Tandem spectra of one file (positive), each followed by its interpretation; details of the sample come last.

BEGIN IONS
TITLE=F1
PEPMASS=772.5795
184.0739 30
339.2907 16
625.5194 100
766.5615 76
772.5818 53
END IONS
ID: Ion C43H83NO8P+, likely [M+H]+ of C43H82NO8P; structure open. tR 6.5 min.
Peak assignments: 184.0739 C5H15NO4P+; 339.2907 C21H39O3+; 772.5818 C43H83NO8P+ (precursor)

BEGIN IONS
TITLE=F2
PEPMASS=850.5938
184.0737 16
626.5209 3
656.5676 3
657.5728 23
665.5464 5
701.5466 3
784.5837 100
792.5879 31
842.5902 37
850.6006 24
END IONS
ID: A weak lead: PC 40:6;O, C48H84NO9P, [M+H]+. tR 6.4 min.
Peak assignments: 184.0737 C5H15NO4P+; 784.5837 C44H83NO8P+ (C4H2O lost); 792.5879 C46H83NO7P+ (C2H2O2 lost); 850.6006 C48H85NO9P+ (precursor)

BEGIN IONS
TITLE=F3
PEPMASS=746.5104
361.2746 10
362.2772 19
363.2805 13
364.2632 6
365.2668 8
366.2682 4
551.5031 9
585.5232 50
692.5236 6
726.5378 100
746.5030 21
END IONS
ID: Ion formula probably C43H73NO7P+. Some main peaks are unassigned, so the spectrum may be mixed. tR 6.7 min.

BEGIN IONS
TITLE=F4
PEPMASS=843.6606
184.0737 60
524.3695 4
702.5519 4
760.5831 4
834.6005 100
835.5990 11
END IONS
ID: Ion formula probably C47H92N2O8P+. This scan alone may not settle the call. Some main peaks are unassigned, so the spectrum may be mixed. tR 6.6 min.

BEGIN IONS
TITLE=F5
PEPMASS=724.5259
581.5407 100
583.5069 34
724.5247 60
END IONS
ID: Ion formula probably C41H75NO7P+. tR 6.4 min.

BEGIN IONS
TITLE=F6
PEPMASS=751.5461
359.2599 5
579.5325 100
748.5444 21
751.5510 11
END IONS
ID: Ion formula probably C40H80O10P+. tR 6.3 min.
Peak assignments: 359.2599 C23H35O3+; 579.5325 C37H71O4+; 751.5510 C40H80O10P+ (precursor)

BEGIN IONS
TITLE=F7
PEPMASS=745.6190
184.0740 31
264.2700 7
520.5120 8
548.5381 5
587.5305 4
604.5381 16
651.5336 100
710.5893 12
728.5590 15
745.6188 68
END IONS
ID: Ion C42H86N2O6P+, likely [M+H]+ of C42H85N2O6P; structure open. tR 6.8 min.
Peak assignments: 184.0740 C5H15NO4P+; 264.2700 C18H34N+; 520.5120 C34H66NO2+; 548.5381 C36H70NO2+; 651.5336 C39H74NO4P+•; 710.5893 C42H81NO5P+ (H2O + NH3 lost); 745.6188 C42H86N2O6P+ (precursor)

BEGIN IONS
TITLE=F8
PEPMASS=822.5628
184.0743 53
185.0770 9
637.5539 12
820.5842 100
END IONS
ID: Ion formula probably C46H81NO9P+. tR 6.3 min.

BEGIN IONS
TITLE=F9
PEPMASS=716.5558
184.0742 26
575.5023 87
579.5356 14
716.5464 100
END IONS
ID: Tentative formulas, best first: C40H79NO7P+ (94% of fragment height). The first would be C40H78NO7P as [M+H]+. If C40H79NO7P+: fragments: 579.5356 C37H71O4+, 575.5023 C37H67O4+, 184.0742 C5H15NO4P+. tR 6.3 min.

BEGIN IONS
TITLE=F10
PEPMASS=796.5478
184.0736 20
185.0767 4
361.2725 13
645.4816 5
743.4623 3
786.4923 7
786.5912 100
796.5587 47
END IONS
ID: Ion formula probably C44H79NO9P+. Some main peaks are unassigned, so the spectrum may be mixed. tR 6.3 min.

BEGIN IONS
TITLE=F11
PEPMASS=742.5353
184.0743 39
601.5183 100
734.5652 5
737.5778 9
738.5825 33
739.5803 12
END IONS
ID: Ion formula probably C41H77NO8P+. Class: Glycerophospholipids. tR 6.5 min.
Peak assignments: 184.0743 C5H15NO4P+; 601.5183 C39H69O4+

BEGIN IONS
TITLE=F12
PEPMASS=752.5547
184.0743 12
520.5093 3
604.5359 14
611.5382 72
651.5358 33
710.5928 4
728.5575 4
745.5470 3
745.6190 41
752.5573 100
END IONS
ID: Ion formula probably C43H79NO7P+. tR 6.8 min.
Peak assignments: 184.0743 C5H15NO4P+; 611.5382 C41H71O3+; 752.5573 C43H79NO7P+ (precursor)

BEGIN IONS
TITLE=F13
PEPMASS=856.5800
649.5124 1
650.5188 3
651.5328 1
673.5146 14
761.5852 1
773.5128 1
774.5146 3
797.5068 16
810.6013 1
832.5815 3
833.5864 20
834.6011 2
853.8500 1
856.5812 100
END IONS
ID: Ion formula probably C48H84NNaO8P+. tR 6.7 min.
Peak assignments: 650.5188 C42H68NO4+; 797.5068 C45H75NaO8P+ (C3H9N lost); 856.5812 C48H84NNaO8P+ (precursor)

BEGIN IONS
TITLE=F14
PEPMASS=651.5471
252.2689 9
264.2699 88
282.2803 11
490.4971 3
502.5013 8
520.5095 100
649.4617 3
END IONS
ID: Tentative formulas, best first: C42H71N2O3+ (95% of fragment height). tR 6.8 min.

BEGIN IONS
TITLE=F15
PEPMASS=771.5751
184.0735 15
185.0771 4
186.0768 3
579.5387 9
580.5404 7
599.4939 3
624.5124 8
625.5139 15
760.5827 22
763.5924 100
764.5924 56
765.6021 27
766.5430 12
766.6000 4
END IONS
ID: Ion formula probably C41H85KN2O6P+. Another ion of the same compound would help confirm this. Some main peaks are unassigned, so the spectrum may be mixed. tR 6.6 min.

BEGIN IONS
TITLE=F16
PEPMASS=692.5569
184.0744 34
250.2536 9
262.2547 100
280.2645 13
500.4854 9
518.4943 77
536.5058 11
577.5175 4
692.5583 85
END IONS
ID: Reads as inorganic or metal-containing ion. This scan alone may not settle the call. tR 6.3 min.

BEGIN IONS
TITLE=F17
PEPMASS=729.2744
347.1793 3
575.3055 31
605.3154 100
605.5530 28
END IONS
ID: Tentative formulas, best first: C38H41N4O11+ (75% of fragment height). tR 6.4 min.

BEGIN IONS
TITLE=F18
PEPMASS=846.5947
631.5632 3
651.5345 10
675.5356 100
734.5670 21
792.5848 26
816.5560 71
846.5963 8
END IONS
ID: Ion formula probably C49H85NO8P+. This scan alone may not settle the call. tR 6.5 min.
Peak assignments: 816.5560 C47H79NO8P+ (C2H6 lost); 846.5963 C49H85NO8P+ (precursor)

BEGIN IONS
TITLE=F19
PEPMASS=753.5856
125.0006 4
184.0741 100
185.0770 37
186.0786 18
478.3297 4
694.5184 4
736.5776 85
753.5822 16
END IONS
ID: Ion formula probably C41H83N2NaO6P+. tR 6.5 min.

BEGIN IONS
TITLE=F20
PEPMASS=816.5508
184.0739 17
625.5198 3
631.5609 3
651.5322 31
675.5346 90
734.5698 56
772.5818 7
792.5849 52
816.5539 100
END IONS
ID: Composition C47H79NO8P+; not identified further. tR 6.5 min.

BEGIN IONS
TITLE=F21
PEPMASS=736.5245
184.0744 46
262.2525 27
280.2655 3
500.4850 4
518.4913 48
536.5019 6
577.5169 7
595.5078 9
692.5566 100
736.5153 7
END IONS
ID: Ion formula probably C42H75NO7P+. tR 6.3 min.
Peak assignments: 184.0744 C5H15NO4P+; 262.2525 C18H32N+; 518.4913 C34H64NO2+; 536.5019 C34H66NO3+; 577.5169 C37H69O4+

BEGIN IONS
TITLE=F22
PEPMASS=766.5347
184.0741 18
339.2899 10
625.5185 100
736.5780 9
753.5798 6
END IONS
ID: Composition C43H77NO8P+; not identified further. tR 6.5 min.

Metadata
Species: Mus musculus
Method: QTOF positive mode
Sex: male
Material: retinal tissue
Time: 1 year old
Data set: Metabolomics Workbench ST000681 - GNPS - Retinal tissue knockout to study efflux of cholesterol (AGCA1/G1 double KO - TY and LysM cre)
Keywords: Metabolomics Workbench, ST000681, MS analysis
